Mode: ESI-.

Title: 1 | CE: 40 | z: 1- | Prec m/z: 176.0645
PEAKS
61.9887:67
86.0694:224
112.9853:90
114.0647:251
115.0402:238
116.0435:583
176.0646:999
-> Ion formula C7H11O5-; adduct and structure open. What was isolated is the M+1 isotope of that ion. Elutes at 36 s.

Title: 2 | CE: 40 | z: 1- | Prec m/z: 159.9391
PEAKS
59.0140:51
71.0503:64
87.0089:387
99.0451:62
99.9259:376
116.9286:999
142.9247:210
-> Likely inorganic or metal-containing ion. Estimated probability 0.65. Elutes at 30 s.

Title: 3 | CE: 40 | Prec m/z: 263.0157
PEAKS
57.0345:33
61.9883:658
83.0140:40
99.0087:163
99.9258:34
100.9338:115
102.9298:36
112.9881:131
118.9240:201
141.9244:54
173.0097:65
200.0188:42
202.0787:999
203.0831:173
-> Unknown. Elutes at 26 s.

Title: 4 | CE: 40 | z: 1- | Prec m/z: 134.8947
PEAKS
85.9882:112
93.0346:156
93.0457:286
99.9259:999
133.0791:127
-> Unknown. Elutes at 25 s.

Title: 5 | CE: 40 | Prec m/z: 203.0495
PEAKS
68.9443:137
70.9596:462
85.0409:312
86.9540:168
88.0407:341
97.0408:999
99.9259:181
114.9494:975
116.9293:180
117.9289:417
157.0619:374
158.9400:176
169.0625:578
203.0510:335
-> Neutral losses: H2S to 169.0625. Elutes at 28 s.

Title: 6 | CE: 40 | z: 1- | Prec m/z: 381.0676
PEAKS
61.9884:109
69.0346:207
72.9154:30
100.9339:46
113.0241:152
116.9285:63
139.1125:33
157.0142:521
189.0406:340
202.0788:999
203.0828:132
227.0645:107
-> Unknown. Elutes at 44 s.

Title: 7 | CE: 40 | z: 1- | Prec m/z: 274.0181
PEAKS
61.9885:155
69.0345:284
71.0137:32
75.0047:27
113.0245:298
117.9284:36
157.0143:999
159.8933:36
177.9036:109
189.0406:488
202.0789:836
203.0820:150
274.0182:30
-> Unknown. Elutes at 43 s.

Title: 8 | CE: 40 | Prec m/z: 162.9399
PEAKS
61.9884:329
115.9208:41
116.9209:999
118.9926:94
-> Likely inorganic or metal-containing ion. Estimated probability 0.65. The spectrum may be mixed. Elutes at 25 s.

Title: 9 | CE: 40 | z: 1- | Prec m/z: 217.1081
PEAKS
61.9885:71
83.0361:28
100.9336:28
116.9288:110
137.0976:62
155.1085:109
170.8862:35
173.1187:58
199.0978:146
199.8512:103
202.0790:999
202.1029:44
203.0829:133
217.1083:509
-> Ion formula C10H17O5-; adduct and structure open. Some main peaks are unassigned, so the spectrum may be mixed. Elutes at 30 s.

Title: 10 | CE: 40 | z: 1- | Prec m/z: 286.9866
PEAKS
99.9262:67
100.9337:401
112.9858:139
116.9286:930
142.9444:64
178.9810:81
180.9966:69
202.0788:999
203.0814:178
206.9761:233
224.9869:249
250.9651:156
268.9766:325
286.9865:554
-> Neutral losses: H2O to 268.9766, 2 H2O to 250.9651. Elutes at 36 s.

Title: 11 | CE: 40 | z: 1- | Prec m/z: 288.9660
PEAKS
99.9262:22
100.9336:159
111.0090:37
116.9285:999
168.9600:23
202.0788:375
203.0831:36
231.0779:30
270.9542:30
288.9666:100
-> Likely inorganic or metal-containing ion. Estimated probability 0.65. Elutes at 43 s.

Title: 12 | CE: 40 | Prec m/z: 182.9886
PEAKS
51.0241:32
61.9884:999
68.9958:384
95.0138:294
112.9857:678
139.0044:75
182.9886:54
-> Tentative composition C3HF6O2-. Another ion of the same compound would help confirm this. Some main peaks are unassigned, so the spectrum may be mixed. The spectrum may be mixed. Elutes at 29 s.

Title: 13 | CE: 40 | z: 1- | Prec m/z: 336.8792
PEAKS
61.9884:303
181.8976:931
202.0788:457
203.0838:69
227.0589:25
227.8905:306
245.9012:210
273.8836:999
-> Likely inorganic or metal-containing ion. Estimated probability 0.80. Elutes at 26 s.

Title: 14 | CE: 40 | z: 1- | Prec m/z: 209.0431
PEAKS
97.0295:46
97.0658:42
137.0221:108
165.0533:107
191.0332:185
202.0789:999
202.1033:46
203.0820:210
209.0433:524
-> Ion formula C8H10NaO5-; adduct and structure open. Another ion of the same compound would help confirm this. Some main peaks are unassigned, so the spectrum may be mixed. Elutes at 37 s.

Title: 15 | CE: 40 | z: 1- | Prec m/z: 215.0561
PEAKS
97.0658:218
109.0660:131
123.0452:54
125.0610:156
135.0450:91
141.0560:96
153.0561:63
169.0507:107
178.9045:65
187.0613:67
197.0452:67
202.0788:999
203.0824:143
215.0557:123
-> Ion formula C9H11O6-; adduct and structure open. Some main peaks are unassigned, so the spectrum may be mixed. Elutes at 32 s.

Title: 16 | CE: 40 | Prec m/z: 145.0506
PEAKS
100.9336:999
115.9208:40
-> Tentative composition C6H9O4-. Another ion of the same compound would help confirm this. Some main peaks are unassigned, so the spectrum may be mixed. The spectrum may be mixed. Elutes at 28 s.

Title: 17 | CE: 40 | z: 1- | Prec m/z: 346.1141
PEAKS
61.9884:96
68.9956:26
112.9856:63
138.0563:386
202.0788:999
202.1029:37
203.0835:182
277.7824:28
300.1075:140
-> Ion formula C14H20NO9-; adduct and structure open. Another ion of the same compound would help confirm this. Some main peaks are unassigned, so the spectrum may be mixed. Elutes at 35 s.

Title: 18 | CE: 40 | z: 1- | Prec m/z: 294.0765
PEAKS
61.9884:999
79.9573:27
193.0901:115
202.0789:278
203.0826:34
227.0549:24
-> Formula candidates: C17H12NO4- 0.37; C9H16N3O6S- 0.17. Elutes at 26 s.

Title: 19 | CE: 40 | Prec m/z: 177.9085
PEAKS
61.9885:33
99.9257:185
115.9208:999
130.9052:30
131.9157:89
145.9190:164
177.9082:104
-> Likely inorganic or metal-containing ion. Estimated probability 0.80. Elutes at 24 s.

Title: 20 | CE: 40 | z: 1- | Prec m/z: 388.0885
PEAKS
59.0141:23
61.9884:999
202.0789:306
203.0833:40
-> Tentative composition C15H18NO11-. Estimated probability 0.59. Elutes at 34 s.

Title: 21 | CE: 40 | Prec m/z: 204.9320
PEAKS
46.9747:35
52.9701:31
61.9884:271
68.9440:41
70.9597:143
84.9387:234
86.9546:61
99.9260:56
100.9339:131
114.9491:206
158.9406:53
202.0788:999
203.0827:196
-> Likely inorganic or metal-containing ion. Estimated probability 0.80. Elutes at 28 s.

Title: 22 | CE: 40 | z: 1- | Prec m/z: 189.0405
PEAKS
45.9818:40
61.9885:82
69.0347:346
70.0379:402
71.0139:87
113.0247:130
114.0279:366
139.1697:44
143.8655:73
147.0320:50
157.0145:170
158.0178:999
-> Likely formula C7H10O6 ([M-H]-, ion C7H9O6-). Some main peaks are unassigned, so the spectrum may be mixed. Elutes at 43 s.

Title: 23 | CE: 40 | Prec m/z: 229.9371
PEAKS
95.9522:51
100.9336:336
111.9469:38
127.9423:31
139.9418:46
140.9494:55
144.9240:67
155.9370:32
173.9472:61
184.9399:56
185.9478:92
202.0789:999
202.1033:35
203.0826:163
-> Likely inorganic or metal-containing ion. A better scan would help confirm this. Estimated probability 0.78. Elutes at 34 s.

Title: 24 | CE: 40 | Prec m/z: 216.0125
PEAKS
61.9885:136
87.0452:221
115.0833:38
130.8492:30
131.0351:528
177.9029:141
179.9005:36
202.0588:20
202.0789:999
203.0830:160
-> Not annotated. Elutes at 39 s.

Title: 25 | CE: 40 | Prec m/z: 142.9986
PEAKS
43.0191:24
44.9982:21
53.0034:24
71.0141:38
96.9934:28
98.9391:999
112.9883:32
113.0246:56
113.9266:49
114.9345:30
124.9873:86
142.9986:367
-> Ion formula C5H3O5-; adduct and structure open. A better scan would help confirm this. Some main peaks are unassigned, so the spectrum may be mixed. Elutes at 44 s.

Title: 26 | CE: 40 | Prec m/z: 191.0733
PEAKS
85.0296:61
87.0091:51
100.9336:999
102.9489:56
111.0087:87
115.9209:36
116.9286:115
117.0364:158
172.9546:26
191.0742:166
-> Not annotated. The spectrum may be mixed. Elutes at 34 s.

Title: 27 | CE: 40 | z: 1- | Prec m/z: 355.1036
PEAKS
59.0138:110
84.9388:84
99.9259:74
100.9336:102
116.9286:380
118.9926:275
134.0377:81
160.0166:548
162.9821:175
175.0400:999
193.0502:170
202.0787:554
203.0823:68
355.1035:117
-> Likely formula C16H20O9 ([M-H]-, ion C16H19O9-). Class: Cinnamic acids and derivatives. Estimated probability 0.83. Elutes at 41 s.
Fragment ions: 59.0138 C2H3O2- | 175.0400 C10H7O3- | 193.0502 C10H9O4- | 355.1035 precursor
Ranked candidates for C16H20O9 [M-H]-: COc1cc(C=CC(=O)OC(C=O)C(O)C(O)C(O)CO)ccc1O (10%) | HY-N2723, COc1cc(C=CC(=O)OCC2OC(O)C(O)C(O)C2O)ccc1O (9%) | 6-O-Feruloylglucose, COc1cc(C=CC(=O)OCC(O)C(O)C(O)C(O)C=O)ccc1O (4%) | not listed (77%)

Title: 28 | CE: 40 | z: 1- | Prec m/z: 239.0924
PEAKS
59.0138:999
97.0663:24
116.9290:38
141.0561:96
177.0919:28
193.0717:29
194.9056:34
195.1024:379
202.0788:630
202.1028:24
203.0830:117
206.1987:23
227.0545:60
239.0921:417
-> Neutral losses: CO2 to 195.1024. Elutes at 27 s.

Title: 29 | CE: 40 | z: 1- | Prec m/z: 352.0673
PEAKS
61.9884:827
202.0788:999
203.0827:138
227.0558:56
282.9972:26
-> Formula candidates: C15H13F2N3O3P- 0.29. Elutes at 30 s.

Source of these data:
Acquired on: Thermo Orbitrap Exploris 240
Study design: Gastrolobium bilobum plants were studied to find the biosynthetic pathway leading to fluoroacetate. Plants were grown with or without sodium fluoride or fed 13C-labelled precursors, and different tissues were extracted and analysed by untargeted HILIC LC-MS.
Run type: pooled QC
Run details: chromatography: HILIC; Acquity BEH (50 mm length × 2.1 mm i.d. 1.7 µm particle size); treatment factor: No Treatment; material: Plant; tissue factor: Pooled Sample
Project: Untargeted analysis of Gastrolobium bilobum
Repository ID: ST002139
